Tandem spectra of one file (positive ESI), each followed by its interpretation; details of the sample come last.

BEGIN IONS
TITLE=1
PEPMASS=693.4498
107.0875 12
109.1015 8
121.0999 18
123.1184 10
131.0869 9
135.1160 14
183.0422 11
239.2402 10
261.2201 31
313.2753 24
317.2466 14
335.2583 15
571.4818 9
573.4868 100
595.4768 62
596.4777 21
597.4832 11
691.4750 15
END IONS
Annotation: Fragments with one fitting formula: 109.1015 C8H13+. It comes off at 649 s.

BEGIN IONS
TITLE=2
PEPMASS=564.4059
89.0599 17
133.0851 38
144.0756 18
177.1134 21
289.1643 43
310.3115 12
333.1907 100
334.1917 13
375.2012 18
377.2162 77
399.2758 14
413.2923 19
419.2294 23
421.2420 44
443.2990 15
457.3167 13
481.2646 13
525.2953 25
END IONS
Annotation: Fragments with one fitting formula: 89.0599 C4H9O2+. Often a marker: 89.0599 (polyethylene glycol unit); isomers are possible. It comes off at 598 s.

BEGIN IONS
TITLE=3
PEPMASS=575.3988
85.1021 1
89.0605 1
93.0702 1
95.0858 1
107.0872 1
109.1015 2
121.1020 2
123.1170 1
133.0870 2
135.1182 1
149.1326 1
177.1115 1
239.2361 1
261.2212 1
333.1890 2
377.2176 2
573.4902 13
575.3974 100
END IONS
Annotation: Fragments with one fitting formula: 149.1326 C11H17+, 123.1170 C9H15+, 121.1020 C9H13+, 109.1015 C8H13+, 95.0858 C7H11+, 93.0702 C7H9+, 89.0605 C4H9O2+, 85.1021 C6H13+. It comes off at 595 s.

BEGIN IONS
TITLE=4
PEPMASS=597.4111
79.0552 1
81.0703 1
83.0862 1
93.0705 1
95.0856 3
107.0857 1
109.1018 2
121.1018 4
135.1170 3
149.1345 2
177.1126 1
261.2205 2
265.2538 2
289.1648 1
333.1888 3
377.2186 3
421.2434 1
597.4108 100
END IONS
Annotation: Ranked ion formulas (unconfirmed): C32H57N2O8+, score 0.17. Fragments with one fitting formula: 135.1170 C10H15+, 121.1018 C9H13+, 109.1018 C8H13+, 107.0857 C8H11+, 95.0856 C7H11+, 93.0705 C7H9+, 83.0862 C6H11+, 81.0703 C6H9+, 79.0552 C6H7+. It comes off at 596 s.

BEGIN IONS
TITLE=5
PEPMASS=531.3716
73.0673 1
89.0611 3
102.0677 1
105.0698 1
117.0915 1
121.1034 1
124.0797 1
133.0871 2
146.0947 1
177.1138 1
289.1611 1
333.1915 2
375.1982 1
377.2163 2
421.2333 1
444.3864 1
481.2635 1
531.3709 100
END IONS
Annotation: Fragments with one fitting formula: 117.0915 C6H13O2+, 105.0698 C8H9+. It comes off at 599 s.

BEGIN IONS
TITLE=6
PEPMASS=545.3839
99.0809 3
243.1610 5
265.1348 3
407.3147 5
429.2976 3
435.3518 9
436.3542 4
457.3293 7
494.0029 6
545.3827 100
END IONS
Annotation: Ion formula C31H54NaO6+; adduct and structure open. It comes off at 634 s.

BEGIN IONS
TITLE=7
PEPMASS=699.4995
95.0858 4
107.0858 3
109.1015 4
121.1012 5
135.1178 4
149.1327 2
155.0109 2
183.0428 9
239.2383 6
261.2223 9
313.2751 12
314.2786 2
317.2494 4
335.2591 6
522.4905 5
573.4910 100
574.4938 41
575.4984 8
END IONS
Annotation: [M+H]+ of C39H71O8P; a weak lead is CCC=CCC=CCC=CCCCCCCCC(=O)OC(COC(=O)CCCCCCCCCCCCCCC)COP(=O)(O)OCC or something close to it. Likely class: Glycerophospholipids. It comes off at 594 s.
Annotated peaks: 573.4910 C37H65O4+; 335.2591 C21H35O3+; 317.2494 C21H33O2+; 313.2751 C19H37O3+; 261.2223 C18H29O+; 239.2383 C16H31O+; 183.0428 C5H12O5P+; 121.1012 C9H13+
Chance of each structure for C39H71O8P [M+H]+: CCC=CCC=CCC=CCCCCCCCC(=O)OC(COC(=O)CCCCCCCCCCCCCCC)COP(=O)(O)OCC: 68%; CCC=CCC=CCC=CCCCCCCCC(=O)OCC(COP(=O)(O)OCC)OC(=O)CCCCCCCCCCCCCCC (in silico): 4%; something else: 28%

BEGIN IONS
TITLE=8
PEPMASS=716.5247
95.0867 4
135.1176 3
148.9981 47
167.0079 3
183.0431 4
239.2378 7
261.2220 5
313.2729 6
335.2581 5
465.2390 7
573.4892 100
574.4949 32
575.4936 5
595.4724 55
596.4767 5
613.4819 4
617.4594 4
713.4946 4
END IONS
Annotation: Ion formula probably C39H75NO8P+. It comes off at 646 s.
Annotated peaks: 573.4892 C37H65O4+; 335.2581 C21H35O3+; 313.2729 C19H37O3+; 261.2220 C18H29O+; 239.2378 C16H31O+

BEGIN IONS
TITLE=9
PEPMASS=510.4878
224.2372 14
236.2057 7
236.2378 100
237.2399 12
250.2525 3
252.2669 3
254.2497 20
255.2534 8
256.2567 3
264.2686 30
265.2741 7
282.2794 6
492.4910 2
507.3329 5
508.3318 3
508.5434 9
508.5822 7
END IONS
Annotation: Ranked ion formulas (unconfirmed): C32H64NO3+, score 0.64. Under C32H64NO3+: main product ions: 282.2794 C18H36NO+, 264.2686 C18H34N+, 236.2378 C16H30N+, 224.2372 C15H30N+. It comes off at 649 s.

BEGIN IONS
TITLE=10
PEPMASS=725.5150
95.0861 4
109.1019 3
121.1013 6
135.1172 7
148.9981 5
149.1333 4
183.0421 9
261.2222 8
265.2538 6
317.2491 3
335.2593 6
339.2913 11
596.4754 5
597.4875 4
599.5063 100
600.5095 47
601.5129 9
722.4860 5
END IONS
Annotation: Ion C41H74O8P+, likely [M+H]+ of C41H73O8P; structure open. It comes off at 604 s.
Annotated peaks: 599.5063 C39H67O4+; 339.2913 C21H39O3+; 335.2593 C21H35O3+; 265.2538 C18H33O+; 261.2222 C18H29O+; 183.0421 C5H12O5P+; 135.1172 C10H15+; 121.1013 C9H13+; 95.0861 C7H11+
Chance of each structure for C41H73O8P [M+H]+: CCCCCC=CCC=CCCCCCCCC(=O)OCC(COP(=O)(O)OCC)OC(=O)CCCCCCCC=CCC=CCCCCC: 30%; CCC=CCC=CCC=CCCCCCCCCCC(=O)OC(COC(=O)CCCCCCCC=CCCCCCC)COP(=O)(O)OCC: 9%; something else: 61%

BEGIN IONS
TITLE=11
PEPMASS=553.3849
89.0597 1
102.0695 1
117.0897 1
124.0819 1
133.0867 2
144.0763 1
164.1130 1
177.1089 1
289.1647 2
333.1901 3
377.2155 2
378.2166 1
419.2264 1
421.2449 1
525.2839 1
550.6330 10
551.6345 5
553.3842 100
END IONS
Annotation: Fragments with one fitting formula: 144.0763 C5H10N3O2+, 133.0867 C6H13O3+, 89.0597 C4H9O2+. Often a marker: 133.0867 (polyethylene glycol unit); isomers are possible. It comes off at 596 s.

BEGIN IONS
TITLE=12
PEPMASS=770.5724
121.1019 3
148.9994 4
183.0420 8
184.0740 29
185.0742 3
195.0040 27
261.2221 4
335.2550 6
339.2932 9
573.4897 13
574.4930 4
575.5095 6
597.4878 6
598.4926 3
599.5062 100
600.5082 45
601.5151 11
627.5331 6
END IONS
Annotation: Ion formula probably C43H81NO8P+. It comes off at 616 s.
Annotated peaks: 627.5331 C41H71O4+; 601.5151 C39H69O4+; 573.4897 C37H65O4+; 195.0040 C5H8O6P+; 184.0740 C5H15NO4P+; 183.0420 C5H12O5P+

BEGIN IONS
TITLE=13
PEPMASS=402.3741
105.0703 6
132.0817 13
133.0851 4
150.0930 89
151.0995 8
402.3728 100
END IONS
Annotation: Fragments with one fitting formula: 132.0817 C9H10N+, 105.0703 C8H9+. It comes off at 632 s.

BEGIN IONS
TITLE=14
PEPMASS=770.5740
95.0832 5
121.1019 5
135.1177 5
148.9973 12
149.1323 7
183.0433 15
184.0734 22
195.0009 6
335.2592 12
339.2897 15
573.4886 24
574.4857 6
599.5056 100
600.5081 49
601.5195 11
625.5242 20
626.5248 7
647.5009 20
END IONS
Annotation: Ion formula probably C43H81NO8P+. It comes off at 648 s.
Annotated peaks: 647.5009 C36H72O7P+; 601.5195 C39H69O4+; 599.5056 C39H67O4+; 574.4857 C36H64NO4+; 573.4886 C37H65O4+; 339.2897 C21H39O3+; 335.2592 C21H35O3+; 184.0734 C5H15NO4P+; 183.0433 C12H7O2+; 149.1323 C11H17+; 135.1177 C10H15+; 121.1019 C9H13+

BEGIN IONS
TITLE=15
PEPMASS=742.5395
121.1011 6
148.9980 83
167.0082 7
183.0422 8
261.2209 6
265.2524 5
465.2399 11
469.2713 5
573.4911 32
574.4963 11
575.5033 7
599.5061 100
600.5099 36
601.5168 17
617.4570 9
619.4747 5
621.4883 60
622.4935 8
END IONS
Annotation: Ion C41H77NO8P+, likely [M+H]+ of C41H76NO8P; structure open. Likely class: Glycerophospholipids. It comes off at 626 s.
Annotated peaks: 617.4570 C34H66O7P+; 601.5168 C39H69O4+; 599.5061 C39H67O4+; 575.5033 C37H67O4+; 469.2713 C25H42O6P+; 265.2524 C18H33O+; 261.2209 C18H29O+; 183.0422 C5H12O5P+; 121.1011 C9H13+

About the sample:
Source given for the study: food metagenome
Instrument: maXis
Preparation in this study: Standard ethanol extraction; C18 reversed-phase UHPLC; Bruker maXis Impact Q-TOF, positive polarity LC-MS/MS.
Treatment: cooked
Extract: ethanol
Method: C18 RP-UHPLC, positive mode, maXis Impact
Study: GFOP - Food - Plate12 fruit vegetable
Keywords: Global FoodOmics, food, fruit, vegetable, GFOP, metabolome
Repository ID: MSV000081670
